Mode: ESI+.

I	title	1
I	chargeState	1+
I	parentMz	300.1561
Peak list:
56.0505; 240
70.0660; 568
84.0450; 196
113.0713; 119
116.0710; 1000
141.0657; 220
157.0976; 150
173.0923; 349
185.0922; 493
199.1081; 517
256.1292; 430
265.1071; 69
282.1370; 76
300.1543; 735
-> C13H22N3O5+; most likely C13H21N3O5 as [M+H]+. No structure assigned. Class: Carboxylic acids and derivatives. Confidence 0.85. tR 5.9 min.
Fragment ions: 56.0505 C3H6N+; 70.0660 C4H8N+; 84.0450 C4H6NO+; 113.0713 C5H9N2O+; 116.0710 C5H10NO2+; 141.0657 C6H9N2O2+; 157.0976 C7H13N2O2+; 173.0923 C7H13N2O3+; 185.0922 C8H13N2O3+; 199.1081 C9H15N2O3+; 256.1292 C11H18N3O4+ (loss of C2H4O); 300.1543 C13H22N3O5+ precursor
Chance of each structure: Thr-Thr-Pro, CC(O)C(N)C(=O)NC(C(=O)N1CCCC1C(=O)O)C(C)O as [M+H-H2O]+ (0.15); CC=C(N)C(=O)NC(C(=O)N1CCCC1C(=O)O)C(C)O as [M+H]+ (in silico) (0.04); something else (0.81)

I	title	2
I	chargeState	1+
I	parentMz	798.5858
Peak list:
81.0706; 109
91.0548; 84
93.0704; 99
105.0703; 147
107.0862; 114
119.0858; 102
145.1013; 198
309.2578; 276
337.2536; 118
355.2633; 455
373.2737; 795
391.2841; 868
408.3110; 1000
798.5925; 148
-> [2M+NH4]+ of C24H38O4; probably 12-Ketolithocholic acid, CC(CCC(=O)O)C1CCC2C3CCC4CC(O)CCC4(C)C3CC(=O)C12C or a near isomer. Class: Steroids and steroid derivatives. Another ion of the same compound would help confirm this. Confidence 0.78. tR 3.3 min.
Fragment ions: 81.0706 C6H9+; 91.0548 C7H7+; 93.0704 C7H9+; 105.0703 C8H9+; 107.0862 C8H11+; 119.0858 C9H11+; 145.1013 C11H13+; 309.2578 C23H33+; 337.2536 C24H33O+; 355.2633 C24H35O2+; 373.2737 C24H37O3+; 391.2841 C24H39O4+; 408.3110 C24H42NO4+; 798.5925 C48H80NO8+ precursor

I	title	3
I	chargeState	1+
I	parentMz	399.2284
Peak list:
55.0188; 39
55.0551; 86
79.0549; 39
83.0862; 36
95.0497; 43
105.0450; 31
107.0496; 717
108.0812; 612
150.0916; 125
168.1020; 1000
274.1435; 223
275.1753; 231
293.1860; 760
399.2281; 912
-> C23H31N2O4+; most likely C23H30N2O4 as [M+H]+. No structure assigned. Confidence 0.83. tR 3.4 min.
Fragment ions: 55.0551 C4H7+; 95.0497 C6H7O+; 107.0496 C7H7O+; 108.0812 C7H10N+; 150.0916 C9H12NO+; 168.1020 C9H14NO2+; 274.1435 C16H20NO3+; 275.1753 C16H23N2O2+; 293.1860 C16H25N2O3+; 399.2281 C23H31N2O4+ precursor

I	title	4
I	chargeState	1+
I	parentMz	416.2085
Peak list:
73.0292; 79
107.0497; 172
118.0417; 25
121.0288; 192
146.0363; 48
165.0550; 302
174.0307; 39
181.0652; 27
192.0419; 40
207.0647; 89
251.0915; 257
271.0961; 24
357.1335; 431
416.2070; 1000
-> Tentative composition C23H30NO6+. Confidence 0.55. tR 7.0 min.
Fragment ions: 73.0292 C3H5O2+; 107.0497 C7H7O+; 121.0288 C7H5O2+; 146.0363 C9H6O2+•; 165.0550 C9H9O3+; 181.0652 C13H9O+; 207.0647 C11H11O4+; 251.0915 C13H15O5+; 271.0961 C16H15O4+; 357.1335 C20H21O6+ (loss of C3H9N); 416.2070 C23H30NO6+ precursor

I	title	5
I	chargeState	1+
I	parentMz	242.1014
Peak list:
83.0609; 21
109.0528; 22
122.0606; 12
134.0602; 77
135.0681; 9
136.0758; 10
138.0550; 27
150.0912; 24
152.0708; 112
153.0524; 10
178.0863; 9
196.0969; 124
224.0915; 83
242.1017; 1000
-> Composition C9H17NNaO5+; not identified further. This scan alone may not settle the call. Confidence 0.91. tR 6.4 min.
Fragment ions: 109.0528 C6H7NO+•; 122.0606 C7H8NO+; 134.0602 C8H8NO+; 136.0758 C8H10NO+; 138.0550 C7H8NO2+; 150.0912 C9H12NO+ (loss of H5NaO4); 152.0708 C8H10NO2+ (loss of CH7NaO3); 153.0524 C6H10NaO3+ (loss of C3H7NO2); 242.1017 C9H17NNaO5+ precursor

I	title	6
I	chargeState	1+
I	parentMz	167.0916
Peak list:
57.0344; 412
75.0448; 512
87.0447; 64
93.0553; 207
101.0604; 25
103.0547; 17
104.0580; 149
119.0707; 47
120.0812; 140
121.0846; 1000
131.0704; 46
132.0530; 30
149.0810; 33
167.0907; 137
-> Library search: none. No formula scored well. Fragments with one fitting formula: 93.0553 C3H9O3+, 75.0448 C3H7O2+. tR 6.9 min.

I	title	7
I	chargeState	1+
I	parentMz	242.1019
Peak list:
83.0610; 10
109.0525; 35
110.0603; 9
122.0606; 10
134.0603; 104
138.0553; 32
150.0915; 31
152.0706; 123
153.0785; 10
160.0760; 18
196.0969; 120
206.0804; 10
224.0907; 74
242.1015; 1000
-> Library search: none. No formula scored well. Precursor loses H2O to 224.0907, CH2O2 to 196.0969. Fragments with one fitting formula: 138.0553 C7H8NO2+, 122.0606 C7H8NO+, 110.0603 C6H8NO+, 83.0610 C4H7N2+. tR 6.4 min.

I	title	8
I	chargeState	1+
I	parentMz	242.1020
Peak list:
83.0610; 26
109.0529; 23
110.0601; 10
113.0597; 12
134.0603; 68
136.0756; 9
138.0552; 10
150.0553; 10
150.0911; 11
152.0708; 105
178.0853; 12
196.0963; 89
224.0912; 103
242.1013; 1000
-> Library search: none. No formula scored well. Precursor loses H2O to 224.0912, CH2O2 to 196.0963, CH2O2 + H2O to 178.0853, C5H7NO3 to 113.0597. Fragments with one fitting formula: 83.0610 C4H7N2+. tR 6.4 min.

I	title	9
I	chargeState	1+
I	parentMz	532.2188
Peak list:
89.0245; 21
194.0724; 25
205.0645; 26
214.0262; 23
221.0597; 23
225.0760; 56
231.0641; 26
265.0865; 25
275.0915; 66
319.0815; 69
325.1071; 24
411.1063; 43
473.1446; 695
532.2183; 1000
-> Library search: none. Tentative formulas, best first: C27H34NO10+ (score 0.66, explains 87%). Under C27H34NO10+: fragments: 473.1446 C24H25O10+, 319.0815 C16H15O7+, 275.0915 C15H15O5+, 225.0760 C11H13O5+. Precursor loses C3H9N to 473.1446. tR 5.2 min.

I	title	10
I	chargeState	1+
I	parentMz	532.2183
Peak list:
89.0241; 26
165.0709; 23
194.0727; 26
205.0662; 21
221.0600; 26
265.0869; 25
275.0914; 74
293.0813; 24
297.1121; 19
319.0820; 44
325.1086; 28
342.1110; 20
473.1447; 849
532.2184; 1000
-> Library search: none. Tentative formulas, best first: C27H34NO10+ (score 0.84, explains 100%). Under C27H34NO10+: fragment formulas: 473.1447 C24H25O10+, 319.0820 C16H15O7+, 275.0914 C15H15O5+. Precursor loses C3H9N to 473.1447. tR 5.8 min.

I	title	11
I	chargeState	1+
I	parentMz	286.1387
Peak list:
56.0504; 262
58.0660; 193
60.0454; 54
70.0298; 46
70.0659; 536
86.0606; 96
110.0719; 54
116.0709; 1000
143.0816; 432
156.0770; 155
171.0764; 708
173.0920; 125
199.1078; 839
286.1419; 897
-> C12H20N3O5+; most likely C12H19N3O5 as [M+H]+. No structure assigned. Confidence 0.85. tR 7.0 min.
Fragment ions: 56.0504 C3H6N+; 58.0660 C3H8N+; 60.0454 C2H6NO+; 70.0298 C3H4NO+; 70.0659 C4H8N+; 86.0606 C4H8NO+; 110.0719 C5H8N3+; 116.0709 C5H10NO2+; 143.0816 C6H11N2O2+; 156.0770 C6H10N3O2+; 171.0764 C7H11N2O3+; 173.0920 C7H13N2O3+; 199.1078 C9H15N2O3+ (loss of C3H5NO2); 286.1419 C12H20N3O5+ precursor
Chance of each structure: CC=C(NC(=O)C(N)CO)C(=O)N1CCCC1C(=O)O as [M+H]+ (in silico) (0.06); Ser-Thr-Pro, CC(O)C(NC(=O)C(N)CO)C(=O)N1CCCC1C(=O)O as [M+H-H2O]+ (0.06); something else (0.88)

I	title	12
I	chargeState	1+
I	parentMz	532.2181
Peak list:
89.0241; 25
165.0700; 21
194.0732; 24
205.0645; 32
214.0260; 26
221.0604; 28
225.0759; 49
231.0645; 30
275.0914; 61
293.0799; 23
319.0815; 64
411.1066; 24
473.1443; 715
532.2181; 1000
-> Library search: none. Tentative formulas, best first: C27H34NO10+ (score 0.77, explains 93%). Under C27H34NO10+: peaks explained: 473.1443 C24H25O10+, 319.0815 C16H15O7+, 275.0914 C15H15O5+, 231.0645 C13H11O4+, 225.0759 C11H13O5+, 205.0645 C15H9O+. Precursor loses C3H9N to 473.1443. tR 5.2 min.

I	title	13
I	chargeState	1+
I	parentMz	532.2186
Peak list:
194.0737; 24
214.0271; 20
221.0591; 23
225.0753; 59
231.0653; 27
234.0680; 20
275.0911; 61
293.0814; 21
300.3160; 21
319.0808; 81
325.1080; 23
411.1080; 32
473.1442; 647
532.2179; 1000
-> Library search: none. Tentative formulas, best first: C27H34NO10+ (score 0.70, explains 92%). Under C27H34NO10+: peaks explained: 473.1442 C24H25O10+, 319.0808 C16H15O7+, 275.0911 C15H15O5+, 231.0653 C13H11O4+, 225.0753 C11H13O5+. Precursor loses C3H9N to 473.1442. tR 5.2 min.

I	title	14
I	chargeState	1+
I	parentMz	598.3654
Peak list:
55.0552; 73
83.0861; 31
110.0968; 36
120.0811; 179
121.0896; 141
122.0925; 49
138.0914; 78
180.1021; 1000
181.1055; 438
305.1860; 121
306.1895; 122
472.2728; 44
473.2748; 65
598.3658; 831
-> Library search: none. No formula scored well. Fragments with one fitting formula: 120.0811 C8H10N+, 55.0552 C4H7+. tR 3.5 min.

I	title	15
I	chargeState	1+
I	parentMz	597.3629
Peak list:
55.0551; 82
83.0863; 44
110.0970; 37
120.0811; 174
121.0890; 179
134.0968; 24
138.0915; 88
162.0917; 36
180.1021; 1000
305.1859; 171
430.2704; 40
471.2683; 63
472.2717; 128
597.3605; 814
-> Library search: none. No formula scored well. Fragments with one fitting formula: 120.0811 C8H10N+, 55.0551 C4H7+. tR 3.6 min.

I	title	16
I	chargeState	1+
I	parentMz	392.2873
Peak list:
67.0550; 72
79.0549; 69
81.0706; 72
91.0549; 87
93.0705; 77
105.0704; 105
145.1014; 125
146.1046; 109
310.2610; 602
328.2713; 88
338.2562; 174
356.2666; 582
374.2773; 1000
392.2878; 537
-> Composition C24H39O4+; not identified further. The selected precursor is its M+1 isotope peak. tR 3.3 min.

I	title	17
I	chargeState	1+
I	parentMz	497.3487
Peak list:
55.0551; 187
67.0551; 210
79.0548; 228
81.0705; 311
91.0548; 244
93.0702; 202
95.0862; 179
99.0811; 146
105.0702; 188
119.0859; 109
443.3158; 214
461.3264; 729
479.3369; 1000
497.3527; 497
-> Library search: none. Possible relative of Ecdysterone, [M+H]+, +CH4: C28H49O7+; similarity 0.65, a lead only. Tentative formulas, best first: C28H49O7+ (score 0.77, explains 97%); C29H45N4O3+ (score 0.22, explains 100%). The first would be C28H48O7 as [M+H]+. Under C28H49O7+: main product ions: 479.3369 C28H47O6+, 461.3264 C28H45O5+, 443.3158 C28H43O4+, 119.0859 C9H11+, 105.0702 C8H9+, 99.0811 C6H11O+, 95.0862 C7H11+, 93.0702 C7H9+, 91.0548 C7H7+, 81.0705 C6H9+, 79.0548 C6H7+, 67.0551 C5H7+, 55.0551 C4H7+. Precursor loses H2O to 479.3369, 2 H2O to 461.3264, 3 H2O to 443.3158. tR 3.3 min.

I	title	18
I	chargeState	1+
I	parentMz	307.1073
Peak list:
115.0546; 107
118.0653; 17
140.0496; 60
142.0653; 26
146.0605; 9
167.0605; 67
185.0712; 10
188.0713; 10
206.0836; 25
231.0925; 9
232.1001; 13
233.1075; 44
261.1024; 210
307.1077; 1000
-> C18H15N2O3+; most likely C18H14N2O3 as [M+H]+. No structure assigned. Confidence 0.86. tR 5.7 min.
Fragment ions: 115.0546 C9H7+; 118.0653 C8H8N+; 140.0496 C10H6N+; 142.0653 C10H8N+; 146.0605 C9H8NO+; 167.0605 C11H7N2+; 185.0712 C11H9N2O+; 188.0713 C11H10NO2+; 206.0836 C14H10N2+•; 231.0925 C16H11N2+ (loss of C2H4O3); 233.1075 C16H13N2+ (loss of C2H2O3); 261.1024 C17H13N2O+ (loss of CH2O2); 307.1077 C18H15N2O3+ precursor

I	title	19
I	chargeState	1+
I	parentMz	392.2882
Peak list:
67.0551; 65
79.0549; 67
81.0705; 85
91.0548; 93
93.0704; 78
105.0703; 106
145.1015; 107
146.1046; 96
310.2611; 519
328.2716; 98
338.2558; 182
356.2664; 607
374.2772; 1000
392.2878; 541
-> Composition C24H39O4+; not identified further. The selected precursor is its M+1 isotope peak. tR 3.1 min.

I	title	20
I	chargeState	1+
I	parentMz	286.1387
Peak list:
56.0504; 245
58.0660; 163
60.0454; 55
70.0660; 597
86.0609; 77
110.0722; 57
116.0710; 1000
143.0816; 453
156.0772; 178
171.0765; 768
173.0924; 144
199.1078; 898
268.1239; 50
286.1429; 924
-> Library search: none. Tentative formulas, best first: C12H20N3O5+ (score 0.10, explains 91%). Fragments with one fitting formula: 173.0924 C7H13N2O3+, 171.0765 C7H11N2O3+, 143.0816 C6H11N2O2+, 116.0710 C5H10NO2+, 86.0609 C4H8NO+, 70.0660 C4H8N+, 58.0660 C3H8N+, 56.0504 C3H6N+. tR 7.0 min.

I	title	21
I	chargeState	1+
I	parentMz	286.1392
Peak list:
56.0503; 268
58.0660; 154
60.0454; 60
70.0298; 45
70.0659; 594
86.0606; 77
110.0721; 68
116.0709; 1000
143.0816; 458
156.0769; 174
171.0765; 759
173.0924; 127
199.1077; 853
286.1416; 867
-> C12H20N3O5+; most likely C12H19N3O5 as [M+H]+. No structure assigned. Confidence 0.85. tR 6.9 min.
Fragment ions: 56.0503 C3H6N+; 58.0660 C3H8N+; 60.0454 C2H6NO+; 70.0298 C3H4NO+; 70.0659 C4H8N+; 86.0606 C4H8NO+; 110.0721 C5H8N3+; 116.0709 C5H10NO2+; 143.0816 C6H11N2O2+; 156.0769 C6H10N3O2+; 171.0765 C7H11N2O3+; 173.0924 C7H13N2O3+; 199.1077 C9H15N2O3+ (loss of C3H5NO2); 286.1416 C12H20N3O5+ precursor
Chance of each structure: CC=C(NC(=O)C(N)CO)C(=O)N1CCCC1C(=O)O as [M+H]+ (in silico) (0.06); Ser-Thr-Pro, CC(O)C(NC(=O)C(N)CO)C(=O)N1CCCC1C(=O)O as [M+H-H2O]+ (0.06); something else (0.88)

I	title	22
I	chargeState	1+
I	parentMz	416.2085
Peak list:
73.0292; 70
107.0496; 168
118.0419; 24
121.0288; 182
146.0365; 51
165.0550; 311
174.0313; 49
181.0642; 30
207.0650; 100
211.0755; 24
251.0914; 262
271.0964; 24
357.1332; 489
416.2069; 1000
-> Tentative composition C23H30NO6+. Confidence 0.55. tR 6.8 min.
Fragment ions: 73.0292 C3H5O2+; 107.0496 C7H7O+; 121.0288 C7H5O2+; 146.0365 C9H6O2+•; 165.0550 C9H9O3+; 174.0313 C10H6O3+•; 181.0642 C13H9O+; 207.0650 C11H11O4+; 211.0755 C14H11O2+; 251.0914 C13H15O5+; 271.0964 C16H15O4+; 357.1332 C20H21O6+ (loss of C3H9N); 416.2069 C23H30NO6+ precursor

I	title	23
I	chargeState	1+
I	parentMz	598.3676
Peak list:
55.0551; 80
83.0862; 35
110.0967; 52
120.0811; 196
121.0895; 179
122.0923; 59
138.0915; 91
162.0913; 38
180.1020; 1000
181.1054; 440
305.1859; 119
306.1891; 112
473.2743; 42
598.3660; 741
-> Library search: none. No formula scored well. Fragments with one fitting formula: 120.0811 C8H10N+, 110.0967 C7H12N+, 55.0551 C4H7+. tR 3.4 min.

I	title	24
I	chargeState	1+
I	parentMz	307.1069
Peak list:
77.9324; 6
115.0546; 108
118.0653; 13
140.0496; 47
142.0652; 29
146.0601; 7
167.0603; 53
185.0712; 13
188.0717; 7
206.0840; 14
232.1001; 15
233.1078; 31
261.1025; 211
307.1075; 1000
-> C18H15N2O3+; most likely C18H14N2O3 as [M+H]+. No structure assigned. Confidence 0.86. tR 6.3 min.
Fragment ions: 115.0546 C9H7+; 118.0653 C8H8N+; 140.0496 C10H6N+; 142.0652 C10H8N+; 167.0603 C11H7N2+; 185.0712 C11H9N2O+; 233.1078 C16H13N2+ (loss of C2H2O3); 261.1025 C17H13N2O+ (loss of CH2O2); 307.1075 C18H15N2O3+ precursor

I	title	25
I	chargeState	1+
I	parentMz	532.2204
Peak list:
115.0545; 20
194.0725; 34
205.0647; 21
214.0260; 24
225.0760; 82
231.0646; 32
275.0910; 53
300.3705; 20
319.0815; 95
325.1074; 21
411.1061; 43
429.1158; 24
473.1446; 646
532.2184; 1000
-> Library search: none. Tentative formulas, best first: C27H34NO10+ (score 0.15, explains 87%). tR 5.1 min.

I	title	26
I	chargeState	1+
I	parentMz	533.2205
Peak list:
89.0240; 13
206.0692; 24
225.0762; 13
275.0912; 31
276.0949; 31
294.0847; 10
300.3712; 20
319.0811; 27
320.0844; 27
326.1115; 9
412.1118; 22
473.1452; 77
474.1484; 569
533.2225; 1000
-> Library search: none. Tentative formulas, best first: C22H38N4O7PS+ (score 0.25, explains 87%). Precursor loses C3H9N to 474.1484. tR 5.4 min.

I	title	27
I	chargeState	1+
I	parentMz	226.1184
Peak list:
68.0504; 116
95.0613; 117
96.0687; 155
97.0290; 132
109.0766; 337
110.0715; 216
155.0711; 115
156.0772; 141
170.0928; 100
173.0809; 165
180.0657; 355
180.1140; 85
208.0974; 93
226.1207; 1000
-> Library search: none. Tentative formulas, best first: C10H16N3O3+ (score 0.91, explains 78%). The first would be C10H15N3O3 as [M+H]+. Under C10H16N3O3+: fragment formulas: 180.1140 C9H14N3O+, 180.0657 C9H10NO3+, 170.0928 C7H12N3O2+, 156.0772 C6H10N3O2+, 155.0711 C8H11O3+, 110.0715 C5H8N3+, 109.0766 C6H9N2+, 97.0290 C5H5O2+, 95.0613 C5H7N2+, 68.0504 C4H6N+. The spectrum may be mixed. tR 5.4 min.

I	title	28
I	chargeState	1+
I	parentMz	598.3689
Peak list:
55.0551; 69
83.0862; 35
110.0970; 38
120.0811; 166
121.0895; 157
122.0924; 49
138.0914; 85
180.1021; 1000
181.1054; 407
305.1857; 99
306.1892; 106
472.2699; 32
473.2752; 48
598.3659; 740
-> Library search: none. Tentative formulas, best first: C30H52N3O9+ (score 0.10, explains 92%). Fragments with one fitting formula: 120.0811 C8H10N+, 55.0551 C4H7+. tR 3.5 min.

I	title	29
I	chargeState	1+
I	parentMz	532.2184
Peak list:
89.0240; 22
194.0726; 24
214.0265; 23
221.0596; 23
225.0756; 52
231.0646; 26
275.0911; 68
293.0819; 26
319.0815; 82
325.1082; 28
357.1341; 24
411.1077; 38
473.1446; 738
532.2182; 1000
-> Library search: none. Tentative formulas, best first: C27H34NO10+ (score 0.71, explains 92%). Under C27H34NO10+: main product ions: 473.1446 C24H25O10+, 319.0815 C16H15O7+, 275.0911 C15H15O5+, 225.0756 C11H13O5+. Precursor loses C3H9N to 473.1446. tR 5.2 min.

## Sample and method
Source: Homo sapiens
Acquired on: Thermo Q Exactive HF hybrid Orbitrap
Preparation in this study: Stool polar metabolite extraction at 10 mg/mL; HILIC (SeQuant ZIC-pHILIC) LC-MS/MS on Thermo Q Exactive HF with data-dependent acquisition.
Clinical group: not peanut allergic (tolerant)
Material: feces
Sample: chromatography: HILIC; SeQuant ZIC-pHILIC (150 x 2.1 mm,5um); allergic infant: Tolerant 8 yrs
Study: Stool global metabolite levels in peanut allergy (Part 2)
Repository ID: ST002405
